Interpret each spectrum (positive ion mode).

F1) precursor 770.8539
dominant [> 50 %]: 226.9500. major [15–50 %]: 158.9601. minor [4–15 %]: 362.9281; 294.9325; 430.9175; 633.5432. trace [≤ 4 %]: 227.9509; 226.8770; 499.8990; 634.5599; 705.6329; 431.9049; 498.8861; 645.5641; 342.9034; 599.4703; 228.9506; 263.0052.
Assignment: Reads as salt cluster ion (C11H7O18F6Na10+). tR 678 s.

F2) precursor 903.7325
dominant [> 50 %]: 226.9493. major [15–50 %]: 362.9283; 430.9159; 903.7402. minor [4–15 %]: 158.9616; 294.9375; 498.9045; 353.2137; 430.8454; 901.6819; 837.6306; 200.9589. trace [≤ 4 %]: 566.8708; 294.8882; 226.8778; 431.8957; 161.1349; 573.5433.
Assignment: Ion formula probably C57H100NaO6+. Another ion of the same compound would help confirm this. Much of the strong signal is not assigned to this ion. tR 685 s.

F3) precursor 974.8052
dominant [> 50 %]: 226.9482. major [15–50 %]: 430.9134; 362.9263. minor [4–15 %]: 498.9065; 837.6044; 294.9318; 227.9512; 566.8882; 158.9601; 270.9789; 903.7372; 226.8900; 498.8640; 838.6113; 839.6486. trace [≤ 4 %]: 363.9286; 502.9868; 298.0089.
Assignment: Ion formula probably C63H108NO6+. A better scan would help confirm this. Much of the strong signal is not assigned to this ion. tR 680 s.

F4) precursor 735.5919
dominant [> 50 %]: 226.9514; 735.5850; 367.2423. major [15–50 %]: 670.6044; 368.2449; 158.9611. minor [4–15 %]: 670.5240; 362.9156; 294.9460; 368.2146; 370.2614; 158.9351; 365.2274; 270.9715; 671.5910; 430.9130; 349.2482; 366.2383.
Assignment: Ion formula probably C46H80NaO5+. A better scan would help confirm this. tR 693 s.

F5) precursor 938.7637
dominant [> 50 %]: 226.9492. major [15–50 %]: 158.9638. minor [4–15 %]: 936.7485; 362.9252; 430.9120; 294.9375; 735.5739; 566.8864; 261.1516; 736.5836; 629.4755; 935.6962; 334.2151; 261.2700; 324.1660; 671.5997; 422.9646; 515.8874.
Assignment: Reads as salt cluster ion (C10H17O27P2Na10K2+). A better scan would help confirm this. tR 690 s.

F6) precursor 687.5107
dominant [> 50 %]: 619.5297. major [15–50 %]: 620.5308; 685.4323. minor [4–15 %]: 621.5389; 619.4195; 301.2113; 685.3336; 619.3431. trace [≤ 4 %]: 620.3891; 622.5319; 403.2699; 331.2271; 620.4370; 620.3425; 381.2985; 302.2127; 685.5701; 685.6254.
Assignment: Reads as inorganic or metal-containing ion. tR 655 s.

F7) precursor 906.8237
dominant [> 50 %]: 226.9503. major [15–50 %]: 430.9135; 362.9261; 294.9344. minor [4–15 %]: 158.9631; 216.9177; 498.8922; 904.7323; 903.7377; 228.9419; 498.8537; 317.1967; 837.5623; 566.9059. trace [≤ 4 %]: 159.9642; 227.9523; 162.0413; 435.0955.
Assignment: Reads as salt cluster ion (C13H13O26Na14+). tR 663 s.

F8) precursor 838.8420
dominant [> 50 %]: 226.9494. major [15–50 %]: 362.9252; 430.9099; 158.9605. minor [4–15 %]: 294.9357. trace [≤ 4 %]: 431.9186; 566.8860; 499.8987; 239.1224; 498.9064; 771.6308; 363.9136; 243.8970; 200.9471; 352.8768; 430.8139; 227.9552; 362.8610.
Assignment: Reads as salt cluster ion (C12H8O20F6Na11+). tR 684 s.

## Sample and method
Source given for the study: animalia
MS platform: maXis
Preparation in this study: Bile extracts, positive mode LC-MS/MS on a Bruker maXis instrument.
Method: positive mode LC-MS/MS, maXis
Material: bile
Dataset: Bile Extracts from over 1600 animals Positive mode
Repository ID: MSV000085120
